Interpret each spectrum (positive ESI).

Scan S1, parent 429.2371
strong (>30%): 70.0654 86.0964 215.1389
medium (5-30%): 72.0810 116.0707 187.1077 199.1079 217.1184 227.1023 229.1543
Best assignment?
Fragments with one fitting formula: 116.0707 C5H10NO2+, 86.0964 C5H12N+, 72.0810 C4H10N+, 70.0654 C4H8N+. Often a marker: 86.0964 (leucine or isoleucine immonium), 70.0654 (proline immonium); isomers are possible. Candidate ion formulas, none certain: C24H33N2O5+ (97% of fragment height). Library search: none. tR 1.3 min.

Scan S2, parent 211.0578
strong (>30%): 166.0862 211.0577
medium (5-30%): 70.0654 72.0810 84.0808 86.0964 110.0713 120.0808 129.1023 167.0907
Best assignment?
No confident formula. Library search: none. tR 1.2 min.

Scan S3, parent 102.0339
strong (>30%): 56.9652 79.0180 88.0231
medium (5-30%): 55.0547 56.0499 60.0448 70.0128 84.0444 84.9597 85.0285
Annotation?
No confident formula. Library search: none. tR 1.3 min.

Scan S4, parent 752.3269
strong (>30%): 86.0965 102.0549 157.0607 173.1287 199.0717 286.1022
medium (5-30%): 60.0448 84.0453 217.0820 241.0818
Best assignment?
Best ion formula, uncertain: C29H50N7O16+. Confidence 0.62. tR 1.3 min.
Annotated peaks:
60.0448: C2H6NO+
84.0453: C4H6NO+
86.0965: C5H12N+
102.0549: C4H8NO2+
157.0607: C6H9N2O3+
173.1287: C8H17N2O2+
286.1022: C11H16N3O6+

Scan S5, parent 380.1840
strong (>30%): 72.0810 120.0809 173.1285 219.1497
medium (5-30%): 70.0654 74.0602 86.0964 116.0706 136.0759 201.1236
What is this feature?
Likely Val-Phe-Asp, CC(C)C(N)C(=O)NC(Cc1ccccc1)C(=O)NC(CC(=O)O)C(=O)O or a close isomer (C18H25N3O6, [M+H]+). Likely class: Polypeptides. Confidence 0.70. tR 1.3 min.
Annotated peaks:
70.0654: C4H8N+
72.0810: C4H10N+
74.0602: C3H8NO+
86.0964: C5H12N+
116.0706: C5H10NO2+
120.0809: C8H10N+
136.0759: C8H10NO+
173.1285: C8H17N2O2+
201.1236: C9H17N2O3+ (loss of C9H9NO3)
219.1497: C13H19N2O+ (loss of C5H7NO5)
Candidates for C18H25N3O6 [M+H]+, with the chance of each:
Val-Phe-Asp, CC(C)C(N)C(=O)NC(Cc1ccccc1)C(=O)NC(CC(=O)O)C(=O)O (0.70)
not listed (0.30)

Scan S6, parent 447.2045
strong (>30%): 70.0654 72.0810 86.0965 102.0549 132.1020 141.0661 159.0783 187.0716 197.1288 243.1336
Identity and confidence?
Ion C18H31N4O9+, likely [M+H]+ of C18H30N4O9; structure open. A better scan would help confirm this. Confidence 0.76. tR 1.4 min.
Annotated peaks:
70.0654: C4H8N+
72.0810: C4H10N+
86.0965: C5H12N+
102.0549: C4H8NO2+
132.1020: C6H14NO2+
141.0661: C6H9N2O2+
159.0783: C9H9N3+•
187.0716: C7H11N2O4+
197.1288: C10H17N2O2+
243.1336: C11H19N2O4+

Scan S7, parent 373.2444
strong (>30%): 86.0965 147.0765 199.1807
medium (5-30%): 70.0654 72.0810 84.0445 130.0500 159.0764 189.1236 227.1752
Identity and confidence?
Tentatively Ile-Ile-Gln, CCC(C)C(N)C(=O)NC(C(=O)NC(CCC(N)=O)C(=O)O)C(C)CC or a related isomer (C17H32N4O5, [M+H]+). Likely class: Polypeptides. Confidence 0.52. tR 1.4 min.
Annotated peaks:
70.0654: C4H8N+
72.0810: C4H10N+
84.0445: C4H6NO+
86.0965: C5H12N+
130.0500: C5H8NO3+
147.0765: C5H11N2O3+
159.0764: C6H11N2O3+
189.1236: C8H17N2O3+ (loss of C9H16N2O2)
199.1807: C11H23N2O+ (loss of C6H10N2O4)
227.1752: C12H23N2O2+ (loss of C5H10N2O3)
Candidates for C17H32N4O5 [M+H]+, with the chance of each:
Ile-Ile-Gln, CCC(C)C(N)C(=O)NC(C(=O)NC(CCC(N)=O)C(=O)O)C(C)CC (0.12)
Ile-Leu-Gln, CCC(C)C(N)C(=O)NC(CC(C)C)C(=O)NC(CCC(N)=O)C(=O)O (0.04)
Leu-Leu-Gln, CC(C)CC(N)C(=O)NC(CC(C)C)C(=O)NC(CCC(N)=O)C(=O)O (0.03)
not listed (0.81)

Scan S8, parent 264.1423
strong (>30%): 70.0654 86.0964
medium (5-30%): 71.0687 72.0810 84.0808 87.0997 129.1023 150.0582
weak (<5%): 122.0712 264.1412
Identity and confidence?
Best ion formula, uncertain: C11H22NO6+. A better scan would help confirm this. Confidence 0.77. tR 1.2 min.
Annotated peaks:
70.0654: C4H8N+ (loss of C7H14O6)
72.0810: C4H10N+ (loss of C7H12O6)
84.0808: C5H10N+ (loss of C6H12O6)
86.0964: C5H12N+ (loss of C6H10O6)
264.1412: precursor

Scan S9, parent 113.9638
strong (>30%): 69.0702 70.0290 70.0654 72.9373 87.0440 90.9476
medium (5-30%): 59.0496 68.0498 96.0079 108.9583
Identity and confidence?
Likely iron adduct ion: FeC2H4NO+. Confidence 0.97. tR 1.5 min.

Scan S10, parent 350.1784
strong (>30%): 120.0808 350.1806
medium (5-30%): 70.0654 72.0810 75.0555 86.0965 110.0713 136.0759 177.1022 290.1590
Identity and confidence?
Best ion formula, uncertain: C15H28NO8+. A better scan would help confirm this. Confidence 0.73. tR 1.2 min.
Annotated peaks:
70.0654: C4H8N+
72.0810: C4H10N+
86.0965: C5H12N+
120.0808: C8H10N+
136.0759: C8H10NO+
290.1590: C13H24NO6+ (loss of C2H4O2)
350.1806: precursor

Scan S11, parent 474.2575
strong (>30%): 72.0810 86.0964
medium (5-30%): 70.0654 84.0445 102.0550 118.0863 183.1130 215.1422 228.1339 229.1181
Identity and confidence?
Ion C20H36N5O8+, likely [M+H]+ of C20H35N5O8; structure open. A better scan would help confirm this. Confidence 0.84. tR 1.5 min.
Annotated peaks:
70.0654: C4H8N+
72.0810: C4H10N+
84.0445: C4H6NO+
86.0964: C5H12N+
102.0550: C4H8NO2+
118.0863: C5H12NO2+
183.1130: C9H15N2O2+
215.1422: C15H19O+
228.1339: C10H18N3O3+
229.1181: C10H17N2O4+

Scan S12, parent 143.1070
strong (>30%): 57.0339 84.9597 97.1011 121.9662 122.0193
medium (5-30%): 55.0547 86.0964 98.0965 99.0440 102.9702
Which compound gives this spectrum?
Mass differences fit CH2O2 to 97.1011. Fragments with one fitting formula: 98.0965 C6H12N+, 97.1011 C7H13+, 86.0964 C5H12N+, 57.0339 C3H5O+, 55.0547 C4H7+. Often a marker: 86.0964 (leucine or isoleucine immonium); isomers are possible. No confident formula. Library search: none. tR 1.3 min.

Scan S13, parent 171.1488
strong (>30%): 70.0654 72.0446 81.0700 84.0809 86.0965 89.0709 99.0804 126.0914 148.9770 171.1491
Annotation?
Ion C9H19N2O+, likely [M+H]+ of C9H18N2O; structure open. Confidence 0.74. tR 1.4 min.
Annotated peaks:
70.0654: C4H8N+ (loss of C5H11NO)
72.0446: C3H6NO+ (loss of C6H13N)
81.0700: C6H9+ (loss of C3H10N2O)
84.0809: C5H10N+ (loss of C4H9NO)
86.0965: C5H12N+ (loss of C4H7NO)
89.0709: C3H9N2O+ (loss of C6H10)
99.0804: C6H11O+ (loss of C3H8N2)
126.0914: C7H12NO+ (loss of C2H7N)
171.1491: precursor

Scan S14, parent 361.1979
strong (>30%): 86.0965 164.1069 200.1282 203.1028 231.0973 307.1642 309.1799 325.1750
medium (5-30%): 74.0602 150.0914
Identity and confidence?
Ion C16H29N2O7+, likely [M+H]+ of C16H28N2O7; structure open. Confidence 0.81. tR 1.3 min.
Annotated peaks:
74.0602: C3H8NO+
86.0965: C5H12N+
150.0914: C9H12NO+
164.1069: C10H14NO+ (loss of C6H15NO6)
200.1282: C10H18NO3+ (loss of C6H11NO4)
203.1028: C8H15N2O4+ (loss of C8H14O3)
231.0973: C9H15N2O5+ (loss of C7H14O2)
307.1642: C16H23N2O4+ (loss of 3 H2O)
325.1750: C16H25N2O5+ (loss of 2 H2O)

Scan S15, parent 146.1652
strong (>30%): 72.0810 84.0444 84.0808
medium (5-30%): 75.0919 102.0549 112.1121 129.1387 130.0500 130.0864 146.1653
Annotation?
[M+H]+ of C7H19N3: spermidine, NCCCCNCCCN. Much of the strong signal is not assigned to this ion. tR 1.5 min.

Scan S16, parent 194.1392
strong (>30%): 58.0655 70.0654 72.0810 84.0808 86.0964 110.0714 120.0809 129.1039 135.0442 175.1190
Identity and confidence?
Fragments with one fitting formula: 86.0964 C5H12N+, 72.0810 C4H10N+, 58.0655 C3H8N+. Often a marker: 86.0964 (leucine or isoleucine immonium); isomers are possible. No confident formula. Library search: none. tR 1.3 min.

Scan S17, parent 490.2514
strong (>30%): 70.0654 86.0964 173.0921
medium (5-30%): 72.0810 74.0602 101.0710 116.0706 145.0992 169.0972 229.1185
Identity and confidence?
Fragments with one fitting formula: 116.0706 C5H10NO2+, 101.0710 C4H9N2O+, 86.0964 C5H12N+, 74.0602 C3H8NO+, 72.0810 C4H10N+, 70.0654 C4H8N+. Often a marker: 86.0964 (leucine or isoleucine immonium), 70.0654 (proline immonium); isomers are possible. No confident formula. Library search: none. tR 1.4 min.

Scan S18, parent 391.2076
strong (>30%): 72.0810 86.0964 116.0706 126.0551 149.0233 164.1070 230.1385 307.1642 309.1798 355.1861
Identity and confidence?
Ion C17H31N2O8+, likely [M+H]+ of C17H30N2O8; structure open. A better scan would help confirm this. Confidence 0.83. tR 1.2 min.
Annotated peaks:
72.0810: C4H10N+
86.0964: C5H12N+
116.0706: C5H10NO2+
126.0551: C6H8NO2+
149.0233: C8H5O3+
164.1070: C10H14NO+
230.1385: C11H20NO4+ (loss of C6H11NO4)
307.1642: C16H23N2O4+ (loss of CH8O4)
309.1798: C16H25N2O4+ (loss of CH6O4)
355.1861: C17H27N2O6+ (loss of 2 H2O)

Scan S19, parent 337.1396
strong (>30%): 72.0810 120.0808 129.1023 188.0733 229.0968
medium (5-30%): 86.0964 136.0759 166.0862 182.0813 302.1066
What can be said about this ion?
Ion C16H21N2O6+, likely [M+H]+ of C16H20N2O6; structure open. A better scan would help confirm this. Confidence 0.91. tR 1.2 min.
Annotated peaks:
72.0810: C4H10N+
86.0964: C5H12N+
120.0808: C8H10N+
129.1023: C6H13N2O+
136.0759: C8H10NO+
166.0862: C9H12NO2+ (loss of C7H9NO4)
182.0813: C9H12NO3+ (loss of C7H9NO3)
229.0968: C13H13N2O2+ (loss of C3H8O4)
Candidates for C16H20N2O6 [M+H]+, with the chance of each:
NC(Cc1cn(C2OCC(O)C(O)C2O)c2ccccc12)C(=O)O (0.08)
NC(Cc1c(C2OCC(O)C(O)C2O)[nH]c2ccccc12)C(=O)O (0.07)
NC(Cc1cn(C2OC(CO)C(O)C2O)c2ccccc12)C(=O)O (in silico) (0.05)
O=C(O)C1Cc2c([nH]c3ccccc23)C(C(O)C(O)C(O)CO)N1 (0.05)
not listed (0.75)

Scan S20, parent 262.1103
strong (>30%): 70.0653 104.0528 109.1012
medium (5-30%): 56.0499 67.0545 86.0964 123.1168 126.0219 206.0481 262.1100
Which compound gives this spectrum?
Best ion formula, uncertain: C11H20NO4S+. Confidence 0.73. tR 1.6 min.
Annotated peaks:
56.0499: C3H6N+
67.0545: C5H7+ (loss of C6H13NO4S)
70.0653: C4H8N+ (loss of C7H12O4S)
86.0964: C5H12N+ (loss of C6H8O4S)
104.0528: C4H10NS+ (loss of C7H10O4)
109.1012: C8H13+ (loss of C3H7NO4S)
123.1168: C9H15+ (loss of C2H5NO4S)
126.0219: C2H8NO3S+ (loss of C9H12O)
206.0481: C7H12NO4S+ (loss of C4H8)
262.1100: precursor

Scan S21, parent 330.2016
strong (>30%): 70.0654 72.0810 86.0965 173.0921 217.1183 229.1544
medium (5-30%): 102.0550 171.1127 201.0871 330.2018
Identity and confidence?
Ion C15H28N3O5+, likely [M+H]+ of C15H27N3O5; structure open. Confidence 0.86. tR 1.2 min.
Annotated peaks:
70.0654: C4H8N+
72.0810: C4H10N+
86.0965: C5H12N+
102.0550: C4H8NO2+
171.1127: C8H15N2O2+ (loss of C7H13NO3)
173.0921: C7H13N2O3+ (loss of C8H15NO2)
201.0871: C8H13N2O4+ (loss of C7H15NO)
217.1183: C9H17N2O4+ (loss of C6H11NO)
229.1544: C11H21N2O3+ (loss of C4H7NO2)
330.2018: precursor

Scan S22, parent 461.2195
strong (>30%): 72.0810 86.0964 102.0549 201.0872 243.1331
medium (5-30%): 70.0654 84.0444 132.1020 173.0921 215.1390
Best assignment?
Fragments with one fitting formula: 102.0549 C4H8NO2+, 86.0964 C5H12N+, 84.0444 C4H6NO+, 72.0810 C4H10N+, 70.0654 C4H8N+. Often a marker: 86.0964 (leucine or isoleucine immonium), 84.0444 (glutamate or glutamine fragment), 70.0654 (proline immonium); isomers are possible. No confident formula. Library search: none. tR 1.5 min.

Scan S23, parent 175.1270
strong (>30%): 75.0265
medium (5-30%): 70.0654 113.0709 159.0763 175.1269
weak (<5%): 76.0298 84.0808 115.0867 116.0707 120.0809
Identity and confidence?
Best ion formula, uncertain: C8H19N2S+. Confidence 0.72. tR 1.2 min.
Annotated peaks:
70.0654: C4H8N+ (loss of C4H11NS)
75.0265: C3H7S+ (loss of C5H12N2)
175.1269: precursor

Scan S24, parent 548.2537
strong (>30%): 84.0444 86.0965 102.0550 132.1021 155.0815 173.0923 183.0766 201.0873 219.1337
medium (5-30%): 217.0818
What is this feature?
Ion C22H38N5O11+, likely [M+H]+ of C22H37N5O11; structure open. Confidence 0.89. tR 1.3 min.
Annotated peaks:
84.0444: C4H6NO+
86.0965: C5H12N+
102.0550: C4H8NO2+
132.1021: C6H14NO2+
155.0815: C7H11N2O2+
173.0923: C7H13N2O3+
183.0766: C8H11N2O3+
201.0873: C8H13N2O4+
217.0818: C8H13N2O5+
219.1337: C9H19N2O4+

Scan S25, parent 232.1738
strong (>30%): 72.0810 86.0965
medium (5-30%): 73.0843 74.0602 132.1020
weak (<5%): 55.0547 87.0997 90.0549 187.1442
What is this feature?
Ion C11H23N2O3+, likely [M+H]+ of C11H22N2O3; structure open. Likely class: Carboxylic acids and derivatives. What was isolated is the M+1 isotope of that ion. Confidence 0.93. tR 1.4 min.

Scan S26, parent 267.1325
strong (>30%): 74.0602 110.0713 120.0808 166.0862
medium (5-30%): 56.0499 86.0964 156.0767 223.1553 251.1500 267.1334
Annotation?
[M+H]+ of C13H18N2O4: H-Thr-Phe-OH, CC(O)C(N)C(=O)NC(Cc1ccccc1)C(=O)O, or an isomer much like it. Likely class: Carboxylic acids and derivatives. Confidence 0.91. tR 1.2 min.
Annotated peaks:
56.0499: C3H6N+
74.0602: C3H8NO+ (loss of C10H11NO3)
86.0964: C5H12N+ (loss of C8H7NO4)
120.0808: C8H10N+ (loss of C5H9NO4)
166.0862: C9H12NO2+ (loss of C4H7NO2)
267.1334: precursor
Candidates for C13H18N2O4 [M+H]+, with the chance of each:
H-Thr-Phe-OH, CC(O)C(N)C(=O)NC(Cc1ccccc1)C(=O)O (0.91)
not listed (0.09)

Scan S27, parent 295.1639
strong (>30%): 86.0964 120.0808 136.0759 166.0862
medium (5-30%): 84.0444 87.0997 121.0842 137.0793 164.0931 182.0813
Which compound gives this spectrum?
Likely H-Tyr-Leu-OH, CC(C)CC(NC(=O)C(N)Cc1ccc(O)cc1)C(=O)O or a close isomer (C15H22N2O4, [M+H]+). Likely class: Carboxylic acids and derivatives. Confidence 0.77. tR 1.4 min.
Annotated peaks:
84.0444: C4H6NO+
86.0964: C5H12N+
120.0808: C8H10N+ (loss of C7H13NO4)
136.0759: C8H10NO+ (loss of C7H13NO3)
166.0862: C9H12NO2+ (loss of C6H11NO2)
182.0813: C9H12NO3+ (loss of C6H11NO)

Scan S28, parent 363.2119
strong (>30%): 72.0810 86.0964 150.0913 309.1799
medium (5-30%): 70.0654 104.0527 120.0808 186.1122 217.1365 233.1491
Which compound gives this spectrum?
Ion C16H31N2O7+, likely [M+H]+ of C16H30N2O7; structure open. A better scan would help confirm this. Confidence 0.79. tR 1.5 min.
Annotated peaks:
70.0654: C4H8N+
72.0810: C4H10N+
86.0964: C5H12N+
120.0808: C8H10N+
150.0913: C9H12NO+
186.1122: C9H16NO3+ (loss of C7H15NO4)
233.1491: C10H21N2O4+ (loss of C6H10O3)
309.1799: C16H25N2O4+ (loss of 3 H2O)

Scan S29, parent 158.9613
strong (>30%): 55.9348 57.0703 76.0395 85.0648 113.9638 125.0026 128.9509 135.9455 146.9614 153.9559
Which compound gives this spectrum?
Likely inorganic or metal-containing ion. Confidence 0.80. tR 1.4 min.

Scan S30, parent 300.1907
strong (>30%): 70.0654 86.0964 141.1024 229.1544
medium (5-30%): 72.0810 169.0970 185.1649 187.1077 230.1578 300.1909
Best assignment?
Tentatively Ala-Pro-Ile, CCC(C)C(NC(=O)C1CCCN1C(=O)C(C)N)C(=O)O or a related isomer (C14H25N3O4, [M+H]+). Likely class: Carboxylic acids and derivatives. Confidence 0.51. tR 1.2 min.
Annotated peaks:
70.0654: C4H8N+
72.0810: C4H10N+
86.0964: C5H12N+
141.1024: C7H13N2O+ (loss of C7H13NO3)
169.0970: C8H13N2O2+ (loss of C6H13NO2)
185.1649: C10H21N2O+ (loss of C4H5NO3)
187.1077: C8H15N2O3+ (loss of C6H11NO)
229.1544: C11H21N2O3+ (loss of C3H5NO)
300.1909: precursor
Candidates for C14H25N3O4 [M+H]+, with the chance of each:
Ala-Pro-Ile, CCC(C)C(NC(=O)C1CCCN1C(=O)C(C)N)C(=O)O (0.11)
Ala-Pro-Leu, CC(C)CC(NC(=O)C1CCCN1C(=O)C(C)N)C(=O)O (0.05)
not listed (0.84)

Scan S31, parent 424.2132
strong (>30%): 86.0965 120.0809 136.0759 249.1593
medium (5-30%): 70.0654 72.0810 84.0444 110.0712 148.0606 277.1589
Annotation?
Fragments with one fitting formula: 120.0809 C8H10N+, 86.0965 C5H12N+, 84.0444 C4H6NO+, 72.0810 C4H10N+, 70.0654 C4H8N+. Often a marker: 120.0809 (phenylalanine immonium), 86.0965 (leucine or isoleucine immonium), 84.0444 (glutamate or glutamine fragment); isomers are possible. No confident formula. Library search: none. tR 1.4 min.

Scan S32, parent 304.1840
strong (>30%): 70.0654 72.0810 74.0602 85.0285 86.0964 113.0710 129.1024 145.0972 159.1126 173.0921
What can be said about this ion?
Ion C13H26N3O5+, likely [M+H]+ of C13H25N3O5; structure open. Confidence 0.74. tR 1.2 min.
Annotated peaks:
70.0654: C4H8N+
72.0810: C4H10N+
74.0602: C3H8NO+
85.0285: C4H5O2+
86.0964: C5H12N+
113.0710: C5H9N2O+ (loss of C8H17NO4)
129.1024: C6H13N2O+ (loss of C7H13NO4)
145.0972: C6H13N2O2+ (loss of C7H13NO3)
159.1126: C7H15N2O2+ (loss of C6H11NO3)
173.0921: C7H13N2O3+ (loss of C6H13NO2)

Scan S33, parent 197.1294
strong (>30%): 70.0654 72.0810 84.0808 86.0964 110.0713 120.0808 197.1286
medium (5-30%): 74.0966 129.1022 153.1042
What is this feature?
Ion C10H17N2O2+, likely [M+H]+ of C10H16N2O2; structure open. Confidence 0.73. tR 1.5 min.
Annotated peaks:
70.0654: C4H8N+ (loss of C6H9NO2)
72.0810: C4H10N+ (loss of C6H7NO2)
74.0966: C4H12N+ (loss of C6H5NO2)
84.0808: C5H10N+ (loss of C5H7NO2)
86.0964: C5H12N+ (loss of C5H5NO2)
120.0808: C8H10N+ (loss of C2H7NO2)
129.1022: C6H13N2O+ (loss of C4H4O)
197.1286: precursor

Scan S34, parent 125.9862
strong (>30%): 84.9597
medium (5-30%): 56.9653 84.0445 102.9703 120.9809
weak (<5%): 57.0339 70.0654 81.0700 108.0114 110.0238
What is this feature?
Likely calcium adduct ion: CaC3H4NO2+. Confidence 0.65. tR 1.2 min.

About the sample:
Sample origin: Mus musculus
MS platform: Q-Exactive
Preparation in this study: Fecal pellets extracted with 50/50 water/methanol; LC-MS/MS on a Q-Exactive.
Latitude and longitude as deposited: 32.84 N, 117.26 W
Treatment: room air control
Medium: high-fat diet
Cage: 7
Material: feces
Setting: On counter
Extract: 50/50 water/methanol
Time: collection 5
Genotype: LDLR knockout
Dose: 6 weeks
Project: Mouse Fecal Metabolites
Keywords: Mouse, Fecal, Feces
